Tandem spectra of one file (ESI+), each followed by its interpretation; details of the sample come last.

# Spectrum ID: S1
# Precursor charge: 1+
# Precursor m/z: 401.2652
peak_mz:401.265, relInt:71, assignment:precursor
peak_mz:369.239, relInt:20, assignment:C19H33N2O5+ loss of CH4O
peak_mz:337.213, relInt:14, assignment:C18H29N2O4+ loss of C2H8O2
peak_mz:309.170, relInt:10, assignment:C17H25O5+ loss of C3H12N2O
peak_mz:256.155, relInt:96, assignment:C13H22NO4+
peak_mz:242.175, relInt:15, assignment:C13H24NO3+
peak_mz:228.160, relInt:26, assignment:C12H22NO3+
peak_mz:224.128, relInt:79, assignment:C12H18NO3+
peak_mz:210.149, relInt:53, assignment:C12H20NO2+
peak_mz:206.118, relInt:57, assignment:C12H16NO2+
peak_mz:182.154, relInt:14, assignment:C11H20NO+
peak_mz:178.123, relInt:16, assignment:C11H16NO+
peak_mz:146.118, relInt:9, assignment:C7H16NO2+
peak_mz:129.091, relInt:54, assignment:C7H13O2+
peak_mz:123.081, relInt:20, assignment:C8H11O+
peak_mz:114.091, relInt:100, assignment:C6H12NO+
peak_mz:100.112, relInt:15, assignment:C6H14N+
peak_mz:96.081, relInt:52, assignment:C6H10N+
END
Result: Tentatively COC(=O)CCCCCNC(=O)CCCCC(=O)NCCCCCC(=O)OC (C20H36N2O6, [M+H]+). Elutes at 6.6 min.
Candidates for C20H36N2O6 [M+H]+, with the chance of each: 0.61 COC(=O)CCCCCNC(=O)CCCCC(=O)NCCCCCC(=O)OC; 0.39 not listed

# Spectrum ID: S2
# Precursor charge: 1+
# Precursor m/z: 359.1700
peak_mz:187.097, relInt:53, assignment:C9H15O4+
peak_mz:155.070, relInt:100, assignment:C8H11O3+
peak_mz:129.055, relInt:4, assignment:C6H9O3+
peak_mz:127.076, relInt:6, assignment:C7H11O2+
peak_mz:116.071, relInt:5
peak_mz:115.076, relInt:3
peak_mz:113.060, relInt:4
peak_mz:111.044, relInt:17, assignment:C6H7O2+
peak_mz:99.044, relInt:3
peak_mz:93.070, relInt:3
peak_mz:83.086, relInt:3
peak_mz:83.049, relInt:9, assignment:C5H7O+
END
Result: Best ion formula, uncertain: C17H27O8+. Elutes at 7.1 min.

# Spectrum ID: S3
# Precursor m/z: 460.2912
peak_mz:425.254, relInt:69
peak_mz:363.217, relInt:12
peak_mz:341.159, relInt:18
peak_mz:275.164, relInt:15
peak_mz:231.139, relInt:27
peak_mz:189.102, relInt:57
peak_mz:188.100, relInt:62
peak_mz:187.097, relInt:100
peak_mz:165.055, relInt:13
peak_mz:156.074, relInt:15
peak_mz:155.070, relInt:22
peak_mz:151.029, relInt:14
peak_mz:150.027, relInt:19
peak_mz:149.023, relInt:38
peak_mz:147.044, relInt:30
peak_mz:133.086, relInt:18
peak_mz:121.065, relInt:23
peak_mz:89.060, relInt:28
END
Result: Precursor loses H2O + NH3 to 425.254. By mass alone: 155.070 C8H11O3+, 133.086 C6H13O3+, 121.065 C8H9O+, 89.060 C4H9O2+. Elutes at 7.8 min.

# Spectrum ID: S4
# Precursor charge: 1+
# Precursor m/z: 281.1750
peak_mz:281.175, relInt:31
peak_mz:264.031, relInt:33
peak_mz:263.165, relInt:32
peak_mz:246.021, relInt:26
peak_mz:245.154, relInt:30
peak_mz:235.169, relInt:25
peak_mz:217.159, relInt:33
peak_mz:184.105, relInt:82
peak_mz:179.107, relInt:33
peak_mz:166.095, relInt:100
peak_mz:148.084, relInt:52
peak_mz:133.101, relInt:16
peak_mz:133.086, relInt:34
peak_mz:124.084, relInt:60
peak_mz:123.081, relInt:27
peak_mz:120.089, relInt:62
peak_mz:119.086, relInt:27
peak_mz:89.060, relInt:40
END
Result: C16H25O4+; most likely C16H24O4 as [M+H]+. No structure assigned. Elutes at 6.5 min.

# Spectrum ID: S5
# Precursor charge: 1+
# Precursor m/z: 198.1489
peak_mz:198.149, relInt:100, assignment:precursor
peak_mz:181.122, relInt:3, assignment:C11H17O2+ loss of NH3
peak_mz:180.138, relInt:3, assignment:C11H18NO+ loss of H2O
peak_mz:170.155, relInt:3, assignment:C10H20NO+ loss of CO
peak_mz:166.123, relInt:5, assignment:C10H16NO+ loss of CH4O
peak_mz:154.142, relInt:3
peak_mz:138.100, relInt:4
peak_mz:126.956, relInt:3
peak_mz:124.084, relInt:4
peak_mz:120.089, relInt:3
peak_mz:116.107, relInt:8, assignment:C6H14NO+ loss of C5H6O
peak_mz:110.105, relInt:3
peak_mz:110.068, relInt:3
peak_mz:99.081, relInt:5, assignment:C6H11O+ loss of C5H9NO
peak_mz:91.054, relInt:5, assignment:C7H7+
peak_mz:88.076, relInt:3, assignment:C4H10NO+
peak_mz:83.086, relInt:3, assignment:C6H11+
peak_mz:81.070, relInt:14, assignment:C6H9+
END
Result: The ion is C11H20NO2+. Elutes at 6.4 min.
Candidates for C11H16O2 [M+NH4]+, with the chance of each: 0.22 Dihydroactinidiolide, CC1(C)CCCC2(C)OC(=O)C=C12; 0.78 not listed

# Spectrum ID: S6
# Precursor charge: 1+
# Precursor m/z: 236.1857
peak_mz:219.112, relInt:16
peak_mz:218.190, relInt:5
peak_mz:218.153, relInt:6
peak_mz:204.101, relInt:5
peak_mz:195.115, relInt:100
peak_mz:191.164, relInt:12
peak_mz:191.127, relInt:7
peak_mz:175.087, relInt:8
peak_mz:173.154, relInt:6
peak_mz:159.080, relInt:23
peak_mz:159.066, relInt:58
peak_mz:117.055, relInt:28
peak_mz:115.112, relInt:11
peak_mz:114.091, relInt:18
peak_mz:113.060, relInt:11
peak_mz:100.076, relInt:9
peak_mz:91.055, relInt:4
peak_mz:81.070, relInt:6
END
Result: Precursor loses CH3NO to 191.164. By mass alone: 173.154 C10H21O2+, 115.112 C7H15O+. Elutes at 7.1 min.

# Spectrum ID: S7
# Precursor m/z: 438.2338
peak_mz:261.134, relInt:8, assignment:C12H21O6+
peak_mz:217.107, relInt:7, assignment:C10H17O5+
peak_mz:187.097, relInt:42, assignment:C9H15O4+
peak_mz:173.081, relInt:7, assignment:C8H13O4+
peak_mz:155.070, relInt:18, assignment:C8H11O3+
peak_mz:111.044, relInt:5, assignment:C6H7O2+
peak_mz:103.075, relInt:100, assignment:C5H11O2+
END
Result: C19H36NO10+; most likely C19H32O10 as [M+NH4]+. No structure assigned. This scan alone may not settle the call. Elutes at 7.4 min.

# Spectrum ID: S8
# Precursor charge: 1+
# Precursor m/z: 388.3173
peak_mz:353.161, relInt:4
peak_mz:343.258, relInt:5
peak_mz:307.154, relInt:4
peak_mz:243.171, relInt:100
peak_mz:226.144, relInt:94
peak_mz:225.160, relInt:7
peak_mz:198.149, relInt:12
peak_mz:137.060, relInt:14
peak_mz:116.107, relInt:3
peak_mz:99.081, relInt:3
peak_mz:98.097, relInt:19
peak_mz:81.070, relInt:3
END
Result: By mass alone: 137.060 C8H9O2+, 98.097 C6H12N+. Elutes at 6.4 min.

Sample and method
Source given for the study: environmental samples
MS platform: Q Exactive
Material: reef water dissolved organic matter
Setting: coral reef
Data set: Moorea2021 Diel PearlJam Recharge
Accession: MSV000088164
